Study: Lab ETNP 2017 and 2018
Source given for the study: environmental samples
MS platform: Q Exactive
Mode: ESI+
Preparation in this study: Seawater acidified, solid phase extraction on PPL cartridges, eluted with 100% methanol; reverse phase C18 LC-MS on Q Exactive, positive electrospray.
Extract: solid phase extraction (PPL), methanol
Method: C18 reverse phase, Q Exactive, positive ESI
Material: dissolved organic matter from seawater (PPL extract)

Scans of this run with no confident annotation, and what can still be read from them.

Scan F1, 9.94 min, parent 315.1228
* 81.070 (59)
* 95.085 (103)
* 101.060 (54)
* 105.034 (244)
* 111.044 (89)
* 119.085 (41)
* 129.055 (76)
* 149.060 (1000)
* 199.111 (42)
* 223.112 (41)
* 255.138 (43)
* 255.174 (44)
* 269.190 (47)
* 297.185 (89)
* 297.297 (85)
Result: [M+H]+ of C18H18O5, probably Diethylene glycol dibenzoate, O=C(OCCOCCOC(=O)c1ccccc1)c1ccccc1. Confidence 0.75.
Ranked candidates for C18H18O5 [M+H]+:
  Diethylene glycol dibenzoate, O=C(OCCOCCOC(=O)c1ccccc1)c1ccccc1 (75%)
  not listed (25%)
Peaks:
  81.070 C6H9+
  95.085 C7H11+
  101.060 C5H9O2+
  105.034 C7H5O+ benzoyl
  111.044 C6H7O2+
  119.085 C9H11+
  129.055 C6H9O3+
  149.060 C9H9O2+ (*CCOC(=O)c1ccccc1)
  199.111 C14H15O+
  223.112 C16H15O+ (C2H4O4 lost)

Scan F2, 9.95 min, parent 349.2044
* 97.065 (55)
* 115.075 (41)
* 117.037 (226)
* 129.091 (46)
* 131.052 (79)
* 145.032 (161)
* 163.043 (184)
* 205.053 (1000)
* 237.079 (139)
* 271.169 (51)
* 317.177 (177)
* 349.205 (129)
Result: Likely calcium adduct ion: CaC17H31N3O2+. Confidence 0.52.

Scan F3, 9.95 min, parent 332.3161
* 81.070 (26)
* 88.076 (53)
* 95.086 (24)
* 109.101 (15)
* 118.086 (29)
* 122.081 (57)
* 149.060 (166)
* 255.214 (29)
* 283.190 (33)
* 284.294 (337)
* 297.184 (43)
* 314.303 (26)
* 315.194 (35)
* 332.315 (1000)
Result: Tentative composition C19H42NO3+. Confidence 0.87.
Ranked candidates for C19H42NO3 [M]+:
  CCCCCCCCCCCCCCC[N+](O)(CCO)CCO (in silico) (14%)
  not listed (86%)
Peaks:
  81.070 C6H9+
  88.076 C4H10NO+
  95.086 C7H11+
  109.101 C8H13+
  118.086 C5H12NO2+
  122.081 C4H12NO3+
  284.294 C18H38NO+ (CH4O2 lost)
  332.315 C19H42NO3+ precursor

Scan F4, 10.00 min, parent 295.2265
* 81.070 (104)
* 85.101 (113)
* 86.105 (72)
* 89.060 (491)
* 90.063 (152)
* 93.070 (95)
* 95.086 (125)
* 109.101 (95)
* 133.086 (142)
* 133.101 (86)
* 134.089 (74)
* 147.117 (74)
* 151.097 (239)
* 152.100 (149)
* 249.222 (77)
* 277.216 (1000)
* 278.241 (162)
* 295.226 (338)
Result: C18H31O3+; most likely C18H30O3 as [M+H]+. No structure assigned. Confidence 0.87.
Peaks:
  81.070 C6H9+
  85.101 C6H13+
  93.070 C7H9+
  95.086 C7H11+
  109.101 C8H13+
  133.101 C10H13+
  147.117 C11H15+
  249.222 C17H29O+ (CH2O2 lost)
  277.216 C18H29O2+ (H2O lost)
  295.226 C18H31O3+ precursor

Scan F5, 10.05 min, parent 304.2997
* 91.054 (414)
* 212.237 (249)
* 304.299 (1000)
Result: [M]+ of C21H38N: Benzododecinium, CCCCCCCCCCCC[N+](C)(C)Cc1ccccc1, or an isomer much like it. Class: Benzene and substituted derivatives. Confidence 0.97.
Ranked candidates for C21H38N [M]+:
  Benzododecinium, CCCCCCCCCCCC[N+](C)(C)Cc1ccccc1 (97%)
  not listed (3%)
Peaks:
  91.054 C7H7+
  212.237 C14H30N+ (C7H8 lost)
  304.299 C21H38N+ precursor

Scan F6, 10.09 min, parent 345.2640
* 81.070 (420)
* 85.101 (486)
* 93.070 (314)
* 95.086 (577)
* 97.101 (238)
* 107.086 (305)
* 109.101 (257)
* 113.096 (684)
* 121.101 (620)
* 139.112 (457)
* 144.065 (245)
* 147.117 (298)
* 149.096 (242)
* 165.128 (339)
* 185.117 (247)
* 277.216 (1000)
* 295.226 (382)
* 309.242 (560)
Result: Tentatively the lipid FA 18:1;O3 methyl ester (C19H36O5, [M+H]+). Confidence 0.53.
Peaks:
  81.070 C6H9+
  85.101 C6H13+
  93.070 C7H9+
  95.086 C7H11+
  97.101 C7H13+
  107.086 C8H11+
  109.101 C8H13+
  113.096 C7H13O+
  121.101 C9H13+
  139.112 C9H15O+
  147.117 C11H15+
  149.096 C10H13O+
  165.128 C11H17O+
  185.117 C10H17O3+
  277.216 C18H29O2+ (CH8O3 lost)
  295.226 C18H31O3+ (CH6O2 lost)
  309.242 C19H33O3+ (2 H2O lost)

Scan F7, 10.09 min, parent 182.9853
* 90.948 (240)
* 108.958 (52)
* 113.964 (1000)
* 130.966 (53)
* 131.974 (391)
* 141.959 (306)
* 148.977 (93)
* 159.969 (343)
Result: Likely iron adduct ion: FeC5H7N2O2+. Confidence 0.91.

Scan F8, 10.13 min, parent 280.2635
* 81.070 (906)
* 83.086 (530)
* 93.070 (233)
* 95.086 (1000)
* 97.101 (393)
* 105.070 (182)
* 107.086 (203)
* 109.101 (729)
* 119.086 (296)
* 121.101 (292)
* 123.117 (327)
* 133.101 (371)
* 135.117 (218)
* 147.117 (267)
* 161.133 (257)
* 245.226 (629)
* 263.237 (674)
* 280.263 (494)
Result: Probably FA 18:2 amide, C18H33NO, as [M+H]+. Confidence 0.79.
Peaks:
  81.070 C6H9+
  83.086 C6H11+
  93.070 C7H9+
  95.086 C7H11+
  97.101 C7H13+
  105.070 C8H9+
  107.086 C8H11+
  109.101 C8H13+
  119.086 C9H11+
  121.101 C9H13+
  123.117 C9H15+
  133.101 C10H13+
  135.117 C10H15+
  147.117 C11H15+
  245.226 C18H29+ (H2O + NH3 lost)
  263.237 C18H31O+ (NH3 lost)
  280.263 C18H34NO+ precursor

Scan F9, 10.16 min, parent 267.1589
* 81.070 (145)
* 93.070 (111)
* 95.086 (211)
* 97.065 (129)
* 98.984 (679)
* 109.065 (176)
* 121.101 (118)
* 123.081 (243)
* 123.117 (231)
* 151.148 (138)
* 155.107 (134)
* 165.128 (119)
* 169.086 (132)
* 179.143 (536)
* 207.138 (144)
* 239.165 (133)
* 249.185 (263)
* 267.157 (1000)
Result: Precursor loses CO to 239.165, C2H4O2 to 207.138, C6H10O4 to 121.101. By mass alone: 165.128 C11H17O+, 155.107 C9H15O2+, 151.148 C11H19+, 123.117 C9H15+, 123.081 C8H11O+, 121.101 C9H13+, 109.065 C7H9O+, 97.065 C6H9O+, 95.086 C7H11+, 93.070 C7H9+, 81.070 C6H9+. No formula scored well. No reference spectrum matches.

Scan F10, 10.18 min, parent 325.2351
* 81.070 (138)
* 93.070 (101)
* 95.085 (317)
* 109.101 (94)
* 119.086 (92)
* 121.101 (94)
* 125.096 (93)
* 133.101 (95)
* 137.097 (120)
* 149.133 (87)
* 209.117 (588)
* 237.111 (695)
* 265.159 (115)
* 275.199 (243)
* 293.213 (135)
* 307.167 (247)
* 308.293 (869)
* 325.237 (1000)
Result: Tentative composition C17H34NaO4+. This ion alone may not settle the call.

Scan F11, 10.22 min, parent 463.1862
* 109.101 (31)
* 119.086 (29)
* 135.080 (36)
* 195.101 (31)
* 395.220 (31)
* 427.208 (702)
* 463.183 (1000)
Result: Precursor loses HCl to 427.208. By mass alone: 135.080 C9H11O+. No formula scored well. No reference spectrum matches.

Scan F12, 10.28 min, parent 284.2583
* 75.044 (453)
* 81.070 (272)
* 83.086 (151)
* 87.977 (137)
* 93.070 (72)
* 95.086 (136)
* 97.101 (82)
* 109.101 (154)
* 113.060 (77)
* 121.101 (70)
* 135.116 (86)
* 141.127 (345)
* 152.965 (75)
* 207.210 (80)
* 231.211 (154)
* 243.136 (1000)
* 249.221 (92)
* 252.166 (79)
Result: Composition C17H34NO2+; not identified further. This scan alone may not settle the call. Confidence 0.96.
Peaks:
  75.044 C3H7O2+
  81.070 C6H9+
  83.086 C6H11+
  93.070 C7H9+
  95.086 C7H11+
  97.101 C7H13+
  109.101 C8H13+
  113.060 C6H9O2+
  121.101 C9H13+
  135.116 C10H15+
  141.127 C9H17O+
  231.211 C17H27+ (2 H2O + NH3 lost)
  249.221 C17H29O+ (H2O + NH3 lost)

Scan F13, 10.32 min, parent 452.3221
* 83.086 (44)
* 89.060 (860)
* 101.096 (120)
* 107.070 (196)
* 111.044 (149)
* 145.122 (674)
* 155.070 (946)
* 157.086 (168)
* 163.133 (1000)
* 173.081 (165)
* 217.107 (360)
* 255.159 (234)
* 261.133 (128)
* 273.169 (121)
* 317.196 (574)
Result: [M+NH4]+ of C22H42O8, probably Bis[2-(2-butoxyethoxy)ethyl] hexandioate, CCCCOCCOCCOC(=O)CCCCC(=O)OCCOCCOCCCC. Confidence 0.71.
Ranked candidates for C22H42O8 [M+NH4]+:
  Bis[2-(2-butoxyethoxy)ethyl] hexandioate, CCCCOCCOCCOC(=O)CCCCC(=O)OCCOCCOCCCC (71%)
  bis[2-(2-butoxyethoxy)ethyl] 2-propylpropanedioate, CCCCOCCOCCOC(=O)C(CCC)C(=O)OCCOCCOCCCC (3%)
  not listed (26%)
Peaks:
  83.086 C6H11+
  89.060 C4H9O2+
  101.096 C6H13O+ (*CCOCCCC)
  107.070 C4H11O3+
  111.044 C6H7O2+
  145.122 C8H17O2+ (*CCOCCOCCCC)
  155.070 C8H11O3+
  157.086 C8H13O3+
  163.133 C8H19O3+ (*OCCOCCOCCCC)
  173.081 C8H13O4+
  217.107 C10H17O5+

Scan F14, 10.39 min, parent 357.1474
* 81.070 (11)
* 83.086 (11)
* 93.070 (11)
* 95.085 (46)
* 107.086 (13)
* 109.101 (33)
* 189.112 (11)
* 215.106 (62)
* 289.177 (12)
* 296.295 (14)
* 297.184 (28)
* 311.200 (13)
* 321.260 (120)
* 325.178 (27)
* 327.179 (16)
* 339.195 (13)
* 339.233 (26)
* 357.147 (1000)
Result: By mass alone: 109.101 C8H13+, 107.086 C8H11+, 95.085 C7H11+, 93.070 C7H9+, 83.086 C6H11+, 81.070 C6H9+. No formula scored well. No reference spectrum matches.

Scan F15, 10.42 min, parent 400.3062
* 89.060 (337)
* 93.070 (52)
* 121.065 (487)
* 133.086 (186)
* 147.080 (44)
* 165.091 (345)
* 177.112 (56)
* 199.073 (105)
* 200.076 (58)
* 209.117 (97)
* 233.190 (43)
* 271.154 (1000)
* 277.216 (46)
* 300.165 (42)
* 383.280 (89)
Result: [M+NH4]+ of C22H38O5; a weak lead is Triton X-45(n=4), CC(C)(C)CC(C)(C)c1ccc(OCCOCCOCCOCCO)cc1 or something close to it. Confidence 0.51.
Ranked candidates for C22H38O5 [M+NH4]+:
  Triton X-45(n=4), CC(C)(C)CC(C)(C)c1ccc(OCCOCCOCCOCCO)cc1 (35%)
  not listed (65%)
Peaks:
  93.070 C7H9+
  121.065 C8H9O+
  147.080 C10H11O+
  165.091 C10H13O2+
  209.117 C12H17O3+
  271.154 C14H23O5+
  383.280 C22H39O5+ (NH3 lost)

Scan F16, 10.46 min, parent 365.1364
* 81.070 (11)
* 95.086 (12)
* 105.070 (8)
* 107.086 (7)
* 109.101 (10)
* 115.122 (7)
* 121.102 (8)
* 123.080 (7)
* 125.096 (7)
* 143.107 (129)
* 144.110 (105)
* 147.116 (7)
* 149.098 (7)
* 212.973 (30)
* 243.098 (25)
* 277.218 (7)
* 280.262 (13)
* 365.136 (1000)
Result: C20H22NaO5+; most likely C20H22O5 as [M+Na]+. No structure assigned. Confidence 0.88.
Peaks:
  81.070 C6H9+
  95.086 C7H11+
  105.070 C8H9+
  107.086 C8H11+
  109.101 C8H13+
  121.102 C9H13+
  123.080 C8H11O+
  125.096 C8H13O+
  143.107 C8H15O2+
  243.098 C13H16NaO3+
  365.136 C20H22NaO5+ precursor

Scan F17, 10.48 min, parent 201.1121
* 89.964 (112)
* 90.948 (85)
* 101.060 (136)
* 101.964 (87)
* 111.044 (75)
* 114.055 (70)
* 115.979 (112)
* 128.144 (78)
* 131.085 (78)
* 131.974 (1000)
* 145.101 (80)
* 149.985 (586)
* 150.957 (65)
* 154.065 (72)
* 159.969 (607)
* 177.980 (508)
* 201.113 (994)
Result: Tentative composition C10H17O4+. This scan alone may not settle the call.

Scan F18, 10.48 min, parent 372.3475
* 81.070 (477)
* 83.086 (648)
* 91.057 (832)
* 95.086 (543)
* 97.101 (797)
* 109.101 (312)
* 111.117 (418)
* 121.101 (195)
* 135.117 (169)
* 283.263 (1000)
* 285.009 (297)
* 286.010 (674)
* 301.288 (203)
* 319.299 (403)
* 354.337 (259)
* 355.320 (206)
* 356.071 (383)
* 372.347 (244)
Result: C22H46NO3+; most likely C22H45NO3 as [M+H]+. No structure assigned. Confidence 0.87.
Peaks:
  81.070 C6H9+
  83.086 C6H11+
  95.086 C7H11+
  97.101 C7H13+
  109.101 C8H13+
  111.117 C8H15+
  121.101 C9H13+
  135.117 C10H15+
  283.263 C18H35O2+ (C4H11NO lost)
  301.288 C22H37+ (H9NO3 lost)
  319.299 C22H39O+ (2 H2O + NH3 lost)
  354.337 C22H44NO2+ (H2O lost)
  355.320 C22H43O3+ (NH3 lost)
  372.347 C22H46NO3+ precursor

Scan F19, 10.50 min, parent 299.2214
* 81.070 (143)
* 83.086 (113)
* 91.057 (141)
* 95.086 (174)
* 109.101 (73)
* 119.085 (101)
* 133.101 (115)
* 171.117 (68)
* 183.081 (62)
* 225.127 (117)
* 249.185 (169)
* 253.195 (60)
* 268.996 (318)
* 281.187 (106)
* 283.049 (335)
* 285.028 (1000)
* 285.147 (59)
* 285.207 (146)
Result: Composition C17H31O4+; not identified further. This scan alone may not settle the call.

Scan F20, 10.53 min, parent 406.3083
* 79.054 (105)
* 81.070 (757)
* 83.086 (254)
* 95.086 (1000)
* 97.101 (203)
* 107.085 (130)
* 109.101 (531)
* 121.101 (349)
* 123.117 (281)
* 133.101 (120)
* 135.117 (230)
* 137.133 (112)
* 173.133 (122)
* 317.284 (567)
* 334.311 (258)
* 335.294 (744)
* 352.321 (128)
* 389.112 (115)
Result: Formula candidates: C21H45NO4P+, score 0.52. The first would be C21H44NO4P as [M+H]+. Assuming C21H45NO4P+: main product ions: 173.133 C13H17+, 137.133 C10H17+, 135.117 C10H15+, 133.101 C10H13+, 123.117 C9H15+, 121.101 C9H13+, 109.101 C8H13+, 107.085 C8H11+, 97.101 C7H13+, 95.086 C7H11+, 83.086 C6H11+, 81.070 C6H9+, 79.054 C6H7+. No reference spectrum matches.

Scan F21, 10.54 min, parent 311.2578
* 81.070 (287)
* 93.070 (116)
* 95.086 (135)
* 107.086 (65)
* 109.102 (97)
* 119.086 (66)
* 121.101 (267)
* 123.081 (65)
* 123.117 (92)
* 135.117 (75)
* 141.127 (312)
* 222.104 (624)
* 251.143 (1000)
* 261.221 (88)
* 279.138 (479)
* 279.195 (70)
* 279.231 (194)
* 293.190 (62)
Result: Tentative composition C19H35O3+. Some main peaks are unassigned, so the spectrum may be mixed.

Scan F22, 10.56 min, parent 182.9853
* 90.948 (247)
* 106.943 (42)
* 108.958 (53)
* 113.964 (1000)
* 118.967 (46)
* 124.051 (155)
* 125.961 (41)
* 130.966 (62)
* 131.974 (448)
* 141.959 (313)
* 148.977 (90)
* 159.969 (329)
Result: Reads as inorganic or metal-containing ion. Confidence 0.80.

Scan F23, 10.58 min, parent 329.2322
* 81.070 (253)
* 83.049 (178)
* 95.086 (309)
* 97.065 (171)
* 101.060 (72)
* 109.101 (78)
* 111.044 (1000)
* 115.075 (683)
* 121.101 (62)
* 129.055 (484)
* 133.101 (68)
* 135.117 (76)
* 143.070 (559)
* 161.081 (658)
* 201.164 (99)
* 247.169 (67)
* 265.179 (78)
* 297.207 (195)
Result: C18H33O5+; most likely C18H32O5 as [M+H]+. No structure assigned. Confidence 0.85.
Peaks:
  81.070 C6H9+
  83.049 C5H7O+
  95.086 C7H11+
  97.065 C6H9O+
  101.060 C5H9O2+
  109.101 C8H13+
  111.044 C6H7O2+
  115.075 C6H11O2+
  121.101 C9H13+
  129.055 C6H9O3+
  133.101 C10H13+
  135.117 C10H15+
  143.070 C7H11O3+
  161.081 C7H13O4+
  201.164 C15H21+
  247.169 C16H23O2+ (C2H10O3 lost)
  265.179 C16H25O3+ (C2H8O2 lost)
  297.207 C17H29O4+ (CH4O lost)

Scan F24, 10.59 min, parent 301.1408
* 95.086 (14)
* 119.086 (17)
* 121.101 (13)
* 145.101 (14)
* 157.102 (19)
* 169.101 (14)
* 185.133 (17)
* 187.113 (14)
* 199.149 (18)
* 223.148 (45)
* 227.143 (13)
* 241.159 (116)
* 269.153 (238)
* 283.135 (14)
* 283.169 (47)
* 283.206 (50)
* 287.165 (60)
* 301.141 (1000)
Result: Tentative composition C16H22NaO4+. This scan alone may not settle the call.

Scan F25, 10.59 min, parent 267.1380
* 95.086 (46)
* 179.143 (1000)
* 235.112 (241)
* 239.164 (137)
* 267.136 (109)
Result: Tentative composition C18H19O2+.
